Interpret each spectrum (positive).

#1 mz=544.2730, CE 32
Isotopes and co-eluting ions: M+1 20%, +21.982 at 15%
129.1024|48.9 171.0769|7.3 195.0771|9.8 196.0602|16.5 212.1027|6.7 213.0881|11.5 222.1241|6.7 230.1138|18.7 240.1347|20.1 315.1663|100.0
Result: Tentative composition C22H38N7O9+. Retention time: 57 s.
Assigned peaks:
  129.1024 = C6H13N2O+
  171.0769 = C7H11N2O3+
  195.0771 = C9H11N2O3+
  196.0602 = C9H10NO4+
  212.1027 = C9H14N3O3+
  222.1241 = C11H16N3O2+
  230.1138 = C9H16N3O4+
  240.1347 = C11H18N3O3+

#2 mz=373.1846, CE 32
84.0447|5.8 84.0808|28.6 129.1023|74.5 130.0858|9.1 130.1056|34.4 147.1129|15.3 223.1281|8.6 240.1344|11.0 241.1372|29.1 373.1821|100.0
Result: C14H25N6O6+; most likely C14H24N6O6 as [M+H]+. No structure assigned. This scan alone may not settle the call. The spectrum may be mixed. Retention time: 58 s.
Assigned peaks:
  84.0447 = C4H6NO+
  84.0808 = C5H10N+
  129.1023 = C6H13N2O+
  130.0858 = C6H12NO2+
  147.1129 = C6H15N2O2+
  240.1344 = C11H18N3O3+
  373.1821 = C14H25N6O6+ (precursor)

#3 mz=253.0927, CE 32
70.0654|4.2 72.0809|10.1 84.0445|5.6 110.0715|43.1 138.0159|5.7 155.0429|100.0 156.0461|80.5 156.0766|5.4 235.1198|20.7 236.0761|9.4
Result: Small ions: 156.0766 C6H10N3O2+, 110.0715 C5H8N3+, 84.0445 C4H6NO+, 72.0809 C4H10N+. No formula scored well. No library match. The spectrum may be mixed. Retention time: 60 s.

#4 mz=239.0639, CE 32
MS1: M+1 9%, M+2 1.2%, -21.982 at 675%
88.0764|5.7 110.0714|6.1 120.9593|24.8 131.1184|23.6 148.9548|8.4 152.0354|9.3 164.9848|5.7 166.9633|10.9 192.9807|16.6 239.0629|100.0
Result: The ion is C8H12N2NaO5+. This ion alone may not settle the call. Retention time: 64 s.

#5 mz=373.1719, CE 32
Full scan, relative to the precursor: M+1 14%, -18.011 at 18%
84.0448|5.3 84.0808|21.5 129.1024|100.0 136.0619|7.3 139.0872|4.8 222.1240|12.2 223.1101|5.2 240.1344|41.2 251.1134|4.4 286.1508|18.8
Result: Tentative formulas, best first: C15H25N4O7+ (85% of fragment height). Top candidate: [M+H]+ of C15H24N4O7. Assuming C15H25N4O7+: peaks explained: 240.1344 C11H18N3O3+, 222.1240 C11H16N3O2+, 139.0872 C7H11N2O+, 129.1024 C6H13N2O+, 84.0808 C5H10N+, 84.0448 C4H6NO+. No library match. Retention time: 66 s.

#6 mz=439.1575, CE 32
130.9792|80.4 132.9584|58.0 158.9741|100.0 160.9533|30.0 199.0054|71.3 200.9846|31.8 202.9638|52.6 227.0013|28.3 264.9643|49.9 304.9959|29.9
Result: Tentative composition C17H23N6O8+. This scan alone may not settle the call. Much of the strong signal is not assigned to this ion. The spectrum may be mixed. Retention time: 66 s.

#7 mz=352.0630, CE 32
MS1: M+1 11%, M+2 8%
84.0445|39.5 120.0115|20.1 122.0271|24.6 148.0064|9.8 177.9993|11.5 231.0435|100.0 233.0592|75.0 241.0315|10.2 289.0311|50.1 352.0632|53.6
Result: C11H18N3O6S2+; most likely C11H17N3O6S2 as [M+H]+. No structure assigned. Retention time: 68 s.
Assigned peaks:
  84.0445 = C4H6NO+
  120.0115 = C3H6NO2S+
  122.0271 = C3H8NO2S+
  148.0064 = C4H6NO3S+
  177.9993 = C5H8NO2S2+
  231.0435 = C8H11N2O4S+
  233.0592 = C8H13N2O4S+
  241.0315 = C6H13N2O4S2+
  289.0311 = C10H13N2O4S2+
  352.0632 = C11H18N3O6S2+ (precursor)

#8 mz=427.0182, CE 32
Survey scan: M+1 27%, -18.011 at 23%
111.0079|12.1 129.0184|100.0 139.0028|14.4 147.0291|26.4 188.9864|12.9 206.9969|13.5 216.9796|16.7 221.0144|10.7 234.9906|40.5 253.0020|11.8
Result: Small ions: 147.0291 C5H7O5+, 129.0184 C5H5O4+, 111.0079 C5H3O3+. No formula scored well. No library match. Retention time: 69 s.

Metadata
Sample origin: Homo sapiens
MS platform: Thermo Q Exactive HF-X Orbitrap
Preparation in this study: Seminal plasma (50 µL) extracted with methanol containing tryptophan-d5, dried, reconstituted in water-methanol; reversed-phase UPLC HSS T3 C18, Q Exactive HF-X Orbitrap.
Birth outcome: Live birth
Material: seminal plasma
Clinical group: normal semen quality
This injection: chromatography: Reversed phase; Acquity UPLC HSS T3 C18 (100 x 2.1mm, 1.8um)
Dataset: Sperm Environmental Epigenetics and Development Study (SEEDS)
